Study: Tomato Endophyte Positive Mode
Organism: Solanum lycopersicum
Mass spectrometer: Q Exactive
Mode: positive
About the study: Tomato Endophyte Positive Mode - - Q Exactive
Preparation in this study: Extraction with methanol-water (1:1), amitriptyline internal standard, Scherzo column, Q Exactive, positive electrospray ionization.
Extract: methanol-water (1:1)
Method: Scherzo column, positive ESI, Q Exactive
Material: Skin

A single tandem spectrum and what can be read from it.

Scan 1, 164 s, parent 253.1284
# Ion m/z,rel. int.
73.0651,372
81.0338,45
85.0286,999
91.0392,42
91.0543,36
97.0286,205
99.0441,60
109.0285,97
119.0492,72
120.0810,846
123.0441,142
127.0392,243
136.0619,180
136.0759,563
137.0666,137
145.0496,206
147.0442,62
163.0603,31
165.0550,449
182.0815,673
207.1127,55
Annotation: Precursor loses C6H12O6 to 73.0651. Fragments with one fitting formula: 136.0759 C8H10NO+, 120.0810 C8H10N+, 73.0651 C4H9O+. Possible markers: 136.0759 (tyrosine immonium), 120.0810 (phenylalanine immonium). No confident formula. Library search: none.
